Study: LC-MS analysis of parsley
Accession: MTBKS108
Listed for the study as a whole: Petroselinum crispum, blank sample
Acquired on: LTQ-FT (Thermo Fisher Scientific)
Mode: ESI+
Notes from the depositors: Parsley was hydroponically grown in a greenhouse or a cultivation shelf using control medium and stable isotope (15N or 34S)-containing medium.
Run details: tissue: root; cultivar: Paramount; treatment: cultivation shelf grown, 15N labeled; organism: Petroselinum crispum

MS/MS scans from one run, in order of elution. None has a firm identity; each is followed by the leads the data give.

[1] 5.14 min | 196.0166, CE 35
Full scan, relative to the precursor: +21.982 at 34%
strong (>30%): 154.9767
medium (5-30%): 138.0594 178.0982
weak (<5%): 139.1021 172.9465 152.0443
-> Reads as inorganic or metal-containing ion. This scan alone may not settle the call.

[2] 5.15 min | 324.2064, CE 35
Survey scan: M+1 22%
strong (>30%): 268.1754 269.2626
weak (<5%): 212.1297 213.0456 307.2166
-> Tentative composition C20H26N3O+. Much of the strong signal is not assigned to this ion.

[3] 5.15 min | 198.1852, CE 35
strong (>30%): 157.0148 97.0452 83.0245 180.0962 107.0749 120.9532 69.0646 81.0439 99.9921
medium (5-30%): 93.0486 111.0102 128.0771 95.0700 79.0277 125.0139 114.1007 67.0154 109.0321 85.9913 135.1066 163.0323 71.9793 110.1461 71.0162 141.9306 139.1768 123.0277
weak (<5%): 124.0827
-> Tentative composition C12H24NO+. Much of the strong signal is not assigned to this ion.

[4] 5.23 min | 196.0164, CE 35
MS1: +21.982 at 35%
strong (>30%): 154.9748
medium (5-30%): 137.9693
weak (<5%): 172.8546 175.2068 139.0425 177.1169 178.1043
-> Reads as inorganic or metal-containing ion. This scan alone may not settle the call.

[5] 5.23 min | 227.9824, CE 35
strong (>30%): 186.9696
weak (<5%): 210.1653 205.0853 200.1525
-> Reads as inorganic or metal-containing ion. This scan alone may not settle the call.

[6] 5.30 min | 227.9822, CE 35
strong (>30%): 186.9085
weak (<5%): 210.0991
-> Reads as inorganic or metal-containing ion.

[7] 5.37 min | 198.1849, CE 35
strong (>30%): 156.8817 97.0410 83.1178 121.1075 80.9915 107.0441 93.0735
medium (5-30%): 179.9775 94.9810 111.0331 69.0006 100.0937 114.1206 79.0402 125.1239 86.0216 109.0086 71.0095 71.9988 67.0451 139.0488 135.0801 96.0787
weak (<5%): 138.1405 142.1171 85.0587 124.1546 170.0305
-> Tentative composition C12H24NO+. Much of the strong signal is not assigned to this ion.

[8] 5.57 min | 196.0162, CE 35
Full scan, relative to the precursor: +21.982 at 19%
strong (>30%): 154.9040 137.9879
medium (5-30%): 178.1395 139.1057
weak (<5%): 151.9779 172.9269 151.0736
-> Reads as inorganic or metal-containing ion. This scan alone may not settle the call.

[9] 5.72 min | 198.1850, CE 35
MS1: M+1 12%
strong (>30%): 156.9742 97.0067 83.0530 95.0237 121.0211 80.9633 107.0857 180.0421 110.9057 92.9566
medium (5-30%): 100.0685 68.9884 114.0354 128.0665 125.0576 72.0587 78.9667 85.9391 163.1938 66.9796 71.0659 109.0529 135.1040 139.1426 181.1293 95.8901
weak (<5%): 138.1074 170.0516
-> Tentative composition C12H24NO+. Much of the strong signal is not assigned to this ion.

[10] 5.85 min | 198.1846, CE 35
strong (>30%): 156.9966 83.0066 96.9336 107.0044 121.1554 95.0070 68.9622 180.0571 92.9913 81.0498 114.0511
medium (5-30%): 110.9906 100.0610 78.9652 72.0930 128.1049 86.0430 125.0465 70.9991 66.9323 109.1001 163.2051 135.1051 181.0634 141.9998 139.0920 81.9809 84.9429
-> Tentative composition C12H24NO+. This scan alone may not settle the call. Much of the strong signal is not assigned to this ion.

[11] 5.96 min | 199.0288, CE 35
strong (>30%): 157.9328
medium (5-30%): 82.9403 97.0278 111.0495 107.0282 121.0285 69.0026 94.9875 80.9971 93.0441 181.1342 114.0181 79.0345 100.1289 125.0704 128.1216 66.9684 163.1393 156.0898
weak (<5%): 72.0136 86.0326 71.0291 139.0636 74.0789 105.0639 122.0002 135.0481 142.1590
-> Low-mass fragments fit 93.0441 C5H5N2+.

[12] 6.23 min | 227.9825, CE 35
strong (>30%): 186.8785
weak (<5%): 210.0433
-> Reads as inorganic or metal-containing ion.

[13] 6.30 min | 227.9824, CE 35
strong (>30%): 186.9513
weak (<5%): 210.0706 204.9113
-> Reads as inorganic or metal-containing ion.

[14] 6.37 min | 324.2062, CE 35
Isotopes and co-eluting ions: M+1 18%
strong (>30%): 268.1578 [C17H20N2O+•] 269.2720
weak (<5%): 212.1068 [C14H14NO+] 213.1115 307.0878
-> Tentative composition C20H26N3O+. This scan alone may not settle the call.

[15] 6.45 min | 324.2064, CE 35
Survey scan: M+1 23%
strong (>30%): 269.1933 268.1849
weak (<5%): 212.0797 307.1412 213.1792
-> Tentative composition C20H26N3O+. This scan alone may not settle the call. Much of the strong signal is not assigned to this ion.

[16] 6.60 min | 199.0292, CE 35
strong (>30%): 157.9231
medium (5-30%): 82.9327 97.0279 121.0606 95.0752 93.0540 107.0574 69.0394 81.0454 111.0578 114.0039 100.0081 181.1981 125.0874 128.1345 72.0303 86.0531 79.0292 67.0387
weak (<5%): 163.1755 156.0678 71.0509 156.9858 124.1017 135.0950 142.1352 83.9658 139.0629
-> Low-mass fragments fit 81.0454 C4H5N2+, 79.0292 C4H3N2+.

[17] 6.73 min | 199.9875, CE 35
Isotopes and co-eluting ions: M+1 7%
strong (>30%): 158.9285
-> Reads as inorganic or metal-containing ion. This scan alone may not settle the call.

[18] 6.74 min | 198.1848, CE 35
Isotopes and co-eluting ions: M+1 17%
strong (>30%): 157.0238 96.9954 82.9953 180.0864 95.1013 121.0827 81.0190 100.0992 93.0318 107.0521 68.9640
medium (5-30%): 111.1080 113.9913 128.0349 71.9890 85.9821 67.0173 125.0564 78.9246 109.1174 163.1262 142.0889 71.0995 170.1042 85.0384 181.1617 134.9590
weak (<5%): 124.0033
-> Tentative composition C12H24NO+. This scan alone may not settle the call. Much of the strong signal is not assigned to this ion.

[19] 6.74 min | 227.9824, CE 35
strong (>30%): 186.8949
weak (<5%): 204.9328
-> Reads as inorganic or metal-containing ion.
